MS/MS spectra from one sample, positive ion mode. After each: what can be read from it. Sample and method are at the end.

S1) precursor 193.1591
+++ (above 50% of base peak) at m/z 135.0442.
++ (15-50%) at m/z 58.0659; 67.0549 [C5H7+ (loss of C8H14O)]; 79.0548 [C6H7+ (loss of C7H14O)]; 81.0704 [C6H9+ (loss of C7H12O)]; 91.0546 [C7H7+ (loss of C6H14O)]; 93.0704 [C7H9+ (loss of C6H12O)]; 95.0859 [C7H11+ (loss of C6H10O)]; 105.0702 [C8H9+ (loss of C5H12O)]; 107.0495 [C7H7O+ (loss of C6H14)]; 107.0859 [C8H11+ (loss of C5H10O)]; 109.1014 [C8H13+ (loss of C5H8O)]; 119.0494; 119.0857 [C9H11+ (loss of C4H10O)]; 133.1012 [C10H13+ (loss of C3H8O)]; 175.1483 [C13H19+ (loss of H2O)]; 193.1587 [C13H21O+ precursor].
+ (below 15%) at m/z 55.0550 [C4H7+ (loss of C9H14O)]; 57.0706 [C4H9+ (loss of C9H12O)]; 59.0499 [C3H7O+ (loss of C10H14)]; 69.0706 [C5H9+ (loss of C8H12O)]; 89.0602; 121.1012 [C9H13+ (loss of C4H8O)]; 125.9642; 133.0652; 135.1167 [C10H15+ (loss of C3H6O)]; 147.1164 [C11H15+ (loss of C2H6O)]; 149.1328 [C11H17+ (loss of C2H4O)].
What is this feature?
Ion formula C13H21O+; adduct and structure open. Estimated probability 0.99. Retention time: 158 s.

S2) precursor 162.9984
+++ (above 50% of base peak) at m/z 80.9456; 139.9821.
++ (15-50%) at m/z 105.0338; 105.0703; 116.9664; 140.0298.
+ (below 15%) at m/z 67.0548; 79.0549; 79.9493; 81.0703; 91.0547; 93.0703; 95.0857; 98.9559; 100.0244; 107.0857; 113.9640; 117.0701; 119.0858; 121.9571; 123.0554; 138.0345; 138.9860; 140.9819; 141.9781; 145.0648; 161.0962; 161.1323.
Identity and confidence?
Reads as inorganic or metal-containing ion. A better scan would help confirm this. Estimated probability 0.78. Retention time: 158 s.

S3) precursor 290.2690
+++ (above 50% of base peak) at m/z 290.2687 [C16H36NO3+ precursor].
++ (15-50%) at m/z 88.0762 [C4H10NO+]; 242.2476 [C15H32NO+ (loss of CH4O2)]; 288.2892.
+ (below 15%) at m/z 55.0550 [C4H7+]; 56.0503 [C3H6N+]; 57.0706 [C4H9+]; 58.0659 [C3H8N+]; 60.0450 [C2H6NO+]; 67.0548 [C5H7+]; 70.0658 [C4H8N+]; 71.0862 [C5H11+]; 74.0607 [C3H8NO+]; 81.0704 [C6H9+]; 85.1018 [C6H13+]; 86.0604 [C4H8NO+]; 89.0796; 106.0866 [C4H12NO2+ (loss of C12H24O)]; 116.0710 [C5H10NO2+ (loss of C11H26O)]; 118.0864 [C5H12NO2+ (loss of C11H24O)]; 121.0286; 122.0814 [C4H12NO3+ (loss of C12H24)]; 243.2509; 272.2580 [C16H34NO2+ (loss of H2O)]; 274.0920; 288.2541.
Best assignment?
Ion C16H36NO3+, likely [M+H]+ of C16H35NO3; structure open. Class: Organonitrogen compounds. Estimated probability 0.86. Retention time: 158 s.
Structure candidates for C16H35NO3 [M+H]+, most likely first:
- N,N-bis(2-hydroxyethyl)dodecan-1-amine oxide, CCCCCCCCCCCC[N+]([O-])(CCO)CCO 0.49
- other 0.51

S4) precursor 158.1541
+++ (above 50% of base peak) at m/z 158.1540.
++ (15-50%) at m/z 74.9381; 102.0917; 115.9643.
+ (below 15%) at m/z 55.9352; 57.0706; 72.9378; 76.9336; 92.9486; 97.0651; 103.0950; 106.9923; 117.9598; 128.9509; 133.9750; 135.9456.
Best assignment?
Ion formula C9H20NO+; adduct and structure open. A better scan would help confirm this. Retention time: 158 s.

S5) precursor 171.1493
+++ (above 50% of base peak) at m/z 72.0450 [C3H6NO+ (loss of C6H13N)]; 89.0714 [C3H9N2O+ (loss of C6H10)]; 171.1491 [C9H19N2O+ precursor].
++ (15-50%) at m/z 55.0550 [C4H7+ (loss of C5H12N2O)]; 83.0860 [C6H11+ (loss of C3H8N2O)]; 88.9530; 89.9403; 92.0499 [C6H6N+ (loss of C3H13NO)]; 93.0577 [C6H7N+•]; 122.0193; 128.9509; 130.9664; 148.9771; 150.0141.
+ (below 15%) at m/z 57.0706 [C4H9+ (loss of C5H10N2O)]; 59.0498 [C3H7O+ (loss of C6H12N2)]; 67.0549 [C5H7+ (loss of C4H12N2O)]; 69.0704 [C5H9+ (loss of C4H10N2O)]; 81.0705 [C6H9+ (loss of C3H10N2O)]; 90.9035; 99.0036; 104.0090; 107.9507; 109.1016 [C8H13+ (loss of CH6N2O)]; 131.9299; 132.0036; 146.9614; 149.9401.
Best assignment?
Ion C9H19N2O+, likely [M+H]+ of C9H18N2O; structure open. Estimated probability 0.88. Retention time: 158 s.

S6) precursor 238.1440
+++ (above 50% of base peak) at m/z 178.1226 [C11H16NO+ (loss of C2H4O2)]; 238.1435 [C13H20NO3+ precursor].
++ (15-50%) at m/z 95.0859 [C7H11+ (loss of C6H9NO3)].
+ (below 15%) at m/z 55.0550 [C4H7+ (loss of C9H13NO3)]; 57.0706 [C4H9+ (loss of C9H11NO3)]; 67.0548 [C5H7+ (loss of C8H13NO3)]; 69.0705 [C5H9+ (loss of C8H11NO3)]; 79.0547 [C6H7+ (loss of C7H13NO3)]; 81.0704 [C6H9+ (loss of C7H11NO3)]; 83.0859 [C6H11+ (loss of C7H9NO3)]; 91.0546 [C7H7+ (loss of C6H13NO3)]; 93.0702 [C7H9+ (loss of C6H11NO3)]; 107.0858 [C8H11+ (loss of C5H9NO3)]; 109.0651 [C7H9O+ (loss of C6H11NO2)]; 109.1014 [C8H13+ (loss of C5H7NO3)]; 119.0857 [C9H11+ (loss of C4H9NO3)]; 121.1012 [C9H13+ (loss of C4H7NO3)]; 136.1121 [C9H14N+ (loss of C4H6O3)]; 137.0960 [C9H13O+ (loss of C4H7NO2)]; 179.1263; 236.1624.
What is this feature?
Best ion formula, uncertain: C13H20NO3+. Estimated probability 0.73. Retention time: 159 s.

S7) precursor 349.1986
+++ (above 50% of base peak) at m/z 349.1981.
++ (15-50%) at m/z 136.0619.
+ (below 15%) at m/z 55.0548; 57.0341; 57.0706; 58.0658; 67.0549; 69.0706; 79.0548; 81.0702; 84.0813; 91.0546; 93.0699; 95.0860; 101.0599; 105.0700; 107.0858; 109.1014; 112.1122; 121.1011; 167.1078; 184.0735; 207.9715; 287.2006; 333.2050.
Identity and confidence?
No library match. No confident formula. Small ions: 167.1078 C10H15O2+, 112.1122 C7H14N+, 109.1014 C8H13+, 107.0858 C8H11+, 105.0700 C8H9+, 95.0860 C7H11+, 91.0546 C7H7+, 84.0813 C5H10N+, 81.0702 C6H9+, 79.0548 C6H7+, 69.0706 C5H9+, 67.0549 C5H7+, 58.0658 C3H8N+, 57.0706 C4H9+, 57.0341 C3H5O+. Retention time: 159 s.

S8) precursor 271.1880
+++ (above 50% of base peak) at m/z 271.1878 [C13H28NaO4+ precursor].
++ (15-50%) at m/z 81.0704 [C6H9+ (loss of C7H19NaO4)]; 95.0859 [C7H11+ (loss of C6H17NaO4)]; 254.2477.
+ (below 15%) at m/z 55.0550 [C4H7+]; 57.0706 [C4H9+]; 58.0659; 67.0548 [C5H7+]; 69.0705 [C5H9+]; 71.0498 [C4H7O+]; 71.0861 [C5H11+]; 79.0546 [C6H7+ (loss of C7H21NaO4)]; 83.0860 [C6H11+ (loss of C7H17NaO4)]; 93.0703 [C7H9+ (loss of C6H19NaO4)]; 97.1016 [C7H13+ (loss of C6H15NaO4)]; 100.0761; 107.0860 [C8H11+ (loss of C5H17NaO4)]; 109.1015 [C8H13+ (loss of C5H15NaO4)]; 119.0858 [C9H11+ (loss of C4H17NaO4)]; 121.1010 [C9H13+ (loss of C4H15NaO4)]; 123.1169 [C9H15+ (loss of C4H13NaO4)]; 133.1013 [C10H13+ (loss of C3H15NaO4)]; 135.1168 [C10H15+ (loss of C3H13NaO4)]; 149.1324 [C11H17+ (loss of C2H11NaO4)]; 195.1380; 251.2007; 252.2037; 255.1582 [C12H24NaO4+ (loss of CH4)].
Annotation?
Ion C13H28NaO4+, likely [M+Na]+ of C13H28O4; structure open. Class: Organooxygen compounds. This ion alone may not settle the call. Estimated probability 0.83. Retention time: 160 s.

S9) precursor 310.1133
+++ (above 50% of base peak) at m/z 121.0286 [C7H5O2+ (loss of C4H15NO7)]; 274.0917 [C11H16NO7+ (loss of 2 H2O)]; 308.1908.
++ (15-50%) at m/z 55.0550 [C4H7+]; 57.0706 [C4H9+]; 59.0499 [C3H7O+]; 60.0451 [C2H6NO+]; 67.0549 [C5H7+]; 68.0501 [C4H6N+]; 69.0705 [C5H9+]; 79.0548 [C6H7+]; 81.0704 [C6H9+]; 84.0448 [C4H6NO+]; 93.0702 [C7H9+]; 95.0495 [C6H7O+]; 95.0860 [C7H11+]; 109.1013 [C8H13+]; 112.0395 [C5H6NO2+ (loss of C6H14O7)]; 130.0499 [C5H8NO3+ (loss of C6H12O6)]; 150.0550 [C8H8NO2+ (loss of C3H12O7)]; 151.0388 [C8H7O3+ (loss of C3H13NO6)]; 167.0339 [C8H7O4+ (loss of C3H13NO5)]; 197.0448 [C9H9O5+ (loss of C2H11NO4)]; 232.0804; 291.1939; 292.1020; 293.2102.
+ (below 15%) at m/z 256.0809.
What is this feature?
Tentatively N-acetylneuraminate, CC(=O)NC1C(O)CC(O)(C(=O)O)OC1C(O)C(O)CO or a related isomer (C11H19NO9, [M+H]+). Estimated probability 0.59. Retention time: 160 s.
Structure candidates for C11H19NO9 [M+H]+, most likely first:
- N-acetylneuraminate, CC(=O)NC1C(O)CC(O)(C(=O)O)OC1C(O)C(O)CO 0.28
- Aceneuramic acid, CC(=O)NC(C(O)CC(=O)C(=O)O)C(O)C(O)C(O)CO 0.21
- CC(=O)NC(C(O)C(O)CO)C1OC(O)(C(=O)O)CC1O 0.08
- CC(=O)NC1C(O)CC2(OC1C(O)C(O)CO)OC2(O)O 0.06
- CC(=O)NC1C(O)CC(O)(OC=O)OC1C(O)C(O)CO 0.03
- other 0.34

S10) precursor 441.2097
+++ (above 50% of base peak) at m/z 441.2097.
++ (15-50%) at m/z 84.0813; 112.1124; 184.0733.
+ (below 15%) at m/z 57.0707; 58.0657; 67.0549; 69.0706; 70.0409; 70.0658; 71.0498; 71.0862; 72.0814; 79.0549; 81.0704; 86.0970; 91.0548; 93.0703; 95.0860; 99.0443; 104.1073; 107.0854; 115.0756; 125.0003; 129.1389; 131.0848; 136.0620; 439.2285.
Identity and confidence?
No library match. No confident formula. Small ions: 129.1389 C7H17N2+, 112.1124 C7H14N+, 107.0854 C8H11+, 104.1073 C5H14NO+, 99.0443 C5H7O2+, 95.0860 C7H11+, 93.0703 C7H9+, 91.0548 C7H7+, 86.0970 C5H12N+, 84.0813 C5H10N+, 81.0704 C6H9+, 79.0549 C6H7+, 72.0814 C4H10N+, 71.0862 C5H11+, 71.0498 C4H7O+, 70.0658 C4H8N+, 69.0706 C5H9+, 67.0549 C5H7+, 58.0657 C3H8N+, 57.0707 C4H9+. Retention time: 160 s.

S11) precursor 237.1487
+++ (above 50% of base peak) at m/z 178.1226.
++ (15-50%) at m/z 57.0706 [C4H9+ (loss of C10H12O3)]; 67.0548 [C5H7+ (loss of C9H14O3)]; 81.0704 [C6H9+ (loss of C8H12O3)]; 95.0859 [C7H11+ (loss of C7H10O3)]; 107.0858 [C8H11+ (loss of C6H10O3)]; 109.0650 [C7H9O+ (loss of C7H12O2)]; 109.1014 [C8H13+ (loss of C6H8O3)]; 191.1431 [C13H19O+ (loss of CH2O2)]; 219.1379 [C14H19O2+ (loss of H2O)]; 237.1476 [C14H21O3+ precursor].
+ (below 15%) at m/z 55.0550 [C4H7+ (loss of C10H14O3)]; 69.0704 [C5H9+ (loss of C9H12O3)]; 79.0548 [C6H7+ (loss of C8H14O3)]; 83.0496 [C5H7O+ (loss of C9H14O2)]; 91.0546 [C7H7+ (loss of C7H14O3)]; 93.0702 [C7H9+ (loss of C7H12O3)]; 105.0701 [C8H9+ (loss of C6H12O3)]; 119.0857 [C9H11+ (loss of C5H10O3)]; 121.1013 [C9H13+ (loss of C5H8O3)]; 135.0805 [C9H11O+ (loss of C5H10O2)]; 136.1123; 137.0963 [C9H13O+ (loss of C5H8O2)]; 163.0756 [C10H11O2+ (loss of C4H10O)]; 173.1323 [C13H17+ (loss of CH2O2 + H2O)]; 192.1474; 235.1697; 235.2055.
What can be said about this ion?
Ion formula C14H21O3+; adduct and structure open. Estimated probability 1.00. Retention time: 161 s.

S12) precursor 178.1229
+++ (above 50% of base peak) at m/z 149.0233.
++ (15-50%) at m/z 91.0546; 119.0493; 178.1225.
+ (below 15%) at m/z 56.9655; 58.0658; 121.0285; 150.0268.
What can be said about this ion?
Ion C11H16NO+, likely [M]+ of C11H16NO; structure open. Much of the strong signal is not assigned to this ion. Retention time: 161 s.

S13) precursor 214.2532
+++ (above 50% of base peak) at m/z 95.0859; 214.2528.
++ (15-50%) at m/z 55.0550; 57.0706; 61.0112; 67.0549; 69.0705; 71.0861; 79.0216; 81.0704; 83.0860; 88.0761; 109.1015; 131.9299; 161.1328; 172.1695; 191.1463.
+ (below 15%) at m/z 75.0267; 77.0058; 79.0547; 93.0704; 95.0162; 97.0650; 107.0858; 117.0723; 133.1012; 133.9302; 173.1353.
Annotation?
Ion C14H32N+, likely [M+NH4]+ of C14H28; structure open. Retention time: 161 s.

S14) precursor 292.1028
+++ (above 50% of base peak) at m/z 290.2683.
++ (15-50%) at m/z 57.0706 [C4H9+]; 60.0452 [C2H6NO+]; 67.0549 [C5H7+]; 79.0548 [C6H7+]; 81.0704 [C6H9+]; 88.0762 [C4H10NO+]; 93.0703 [C7H9+ (loss of C4H9NO8)]; 95.0860 [C7H11+ (loss of C4H7NO8)]; 121.0286 [C7H5O2+ (loss of C4H13NO6)]; 167.0335 [C8H7O4+ (loss of C3H11NO4)]; 232.0820 [C9H14NO6+ (loss of C2H4O2)]; 242.2478; 274.0916 [C11H16NO7+ (loss of H2O)]; 290.2964; 292.1013 [C11H18NO8+ precursor].
+ (below 15%) at m/z 56.0502 [C3H6N+]; 69.0705 [C5H9+]; 74.0607 [C3H8NO+]; 91.0547 [C7H7+]; 95.0495 [C6H7O+ (loss of C5H11NO7)]; 101.0603 [C5H9O2+ (loss of C6H9NO6)]; 105.0703 [C8H9+ (loss of C3H9NO8)]; 112.0395 [C5H6NO2+ (loss of C6H12O6)]; 133.1010 [C10H13+ (loss of CH5NO8)]; 197.0448 [C9H9O5+ (loss of C2H9NO3)]; 243.2518; 275.2005.
What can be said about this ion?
Ion C11H18NO8+, likely [M+H]+ of C11H17NO8; structure open. Estimated probability 0.71. Retention time: 161 s.
Structure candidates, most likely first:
- 5-N-Acetyl-2-deoxy-2,3-didehydro-neuraminic acid, CC(=O)NC1C(O)C=C(C(=O)O)OC1C(O)C(O)CO as [M+H]+ 0.21
- N-acetylneuraminate, CC(=O)NC1C(O)CC(O)(C(=O)O)OC1C(O)C(O)CO as [M+H-H2O]+ 0.18
- CC(=O)NC1C2CC(O)(OC1C(O)C(O)CO)C(=O)O2 as [M+H]+ 0.10
- N-acetyl-2,7-anhydro-alpha-neuraminic acid, CC(=O)NC1C(O)CC2(C(=O)O)OC(C(O)CO)C1O2 as [M+H]+ 0.04
- CC(=O)NC1C=C(C(=O)O)OC(C(O)C(O)CO)C1O as [M+H]+ 0.04
- other 0.43

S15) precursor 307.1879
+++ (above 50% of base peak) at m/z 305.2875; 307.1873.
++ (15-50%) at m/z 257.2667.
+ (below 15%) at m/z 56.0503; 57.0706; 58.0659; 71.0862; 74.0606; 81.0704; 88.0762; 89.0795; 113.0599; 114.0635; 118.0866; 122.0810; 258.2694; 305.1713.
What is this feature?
Ion formula C16H28NaO4+; adduct and structure open. A better scan would help confirm this. Retention time: 162 s.

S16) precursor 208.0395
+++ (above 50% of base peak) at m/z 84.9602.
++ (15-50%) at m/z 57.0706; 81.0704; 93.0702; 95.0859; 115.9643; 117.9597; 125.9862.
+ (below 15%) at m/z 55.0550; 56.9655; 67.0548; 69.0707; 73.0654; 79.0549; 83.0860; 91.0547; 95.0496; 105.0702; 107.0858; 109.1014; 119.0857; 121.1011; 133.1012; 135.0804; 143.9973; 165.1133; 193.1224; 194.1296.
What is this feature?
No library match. No confident formula. Small ions: 95.0496 C6H7O+, 73.0654 C4H9O+, 69.0707 C5H9+, 67.0548 C5H7+, 57.0706 C4H9+, 55.0550 C4H7+. Retention time: 162 s.

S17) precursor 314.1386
+++ (above 50% of base peak) at m/z 268.0963 [C16H14NO3+ (loss of C2H6O)].
++ (15-50%) at m/z 269.0997.
+ (below 15%) at m/z 184.1120 [C13H14N+ (loss of C5H6O4)]; 212.1068 [C14H14NO+ (loss of C4H6O3)]; 286.1069 [C16H16NO4+ (loss of C2H4)].
What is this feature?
Likely Coumarin 314, CCOC(=O)c1cc2cc3c4c(c2oc1=O)CCCN4CCC3 (C18H19NO4, [M+H]+). Class: Coumarins and derivatives. Estimated probability 0.89. Retention time: 163 s.
Structure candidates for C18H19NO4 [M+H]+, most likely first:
- Coumarin 314, CCOC(=O)c1cc2cc3c4c(c2oc1=O)CCCN4CCC3 0.89
- other 0.11

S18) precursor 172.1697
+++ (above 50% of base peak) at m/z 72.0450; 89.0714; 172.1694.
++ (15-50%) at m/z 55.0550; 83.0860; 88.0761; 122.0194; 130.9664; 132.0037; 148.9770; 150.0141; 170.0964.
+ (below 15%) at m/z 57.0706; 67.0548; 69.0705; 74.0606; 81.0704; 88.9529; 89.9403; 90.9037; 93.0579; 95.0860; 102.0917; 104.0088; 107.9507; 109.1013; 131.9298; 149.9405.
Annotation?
Ion C10H22NO+, likely [M+H]+ of C10H21NO; structure open. Retention time: 163 s.

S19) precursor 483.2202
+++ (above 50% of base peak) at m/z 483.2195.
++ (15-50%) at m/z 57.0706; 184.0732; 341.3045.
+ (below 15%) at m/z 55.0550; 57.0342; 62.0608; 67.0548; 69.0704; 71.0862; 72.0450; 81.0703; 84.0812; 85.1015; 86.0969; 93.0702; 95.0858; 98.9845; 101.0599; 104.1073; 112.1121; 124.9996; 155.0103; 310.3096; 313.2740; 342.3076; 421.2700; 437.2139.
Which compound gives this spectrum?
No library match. No confident formula. Small ions: 112.1121 C7H14N+, 104.1073 C5H14NO+, 95.0858 C7H11+, 93.0702 C7H9+, 86.0969 C5H12N+, 85.1015 C6H13+, 84.0812 C5H10N+, 81.0703 C6H9+, 72.0450 C3H6NO+, 71.0862 C5H11+, 69.0704 C5H9+, 67.0548 C5H7+, 62.0608 C2H8NO+, 57.0706 C4H9+, 57.0342 C3H5O+, 55.0550 C4H7+. Retention time: 163 s.

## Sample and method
Mass spectrometer: Q Exactive
Study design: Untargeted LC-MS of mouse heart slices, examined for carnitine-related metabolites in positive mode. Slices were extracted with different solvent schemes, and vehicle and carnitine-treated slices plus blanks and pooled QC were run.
Method: C8 column, positive mode, Q Exactive
Run type: blank
Data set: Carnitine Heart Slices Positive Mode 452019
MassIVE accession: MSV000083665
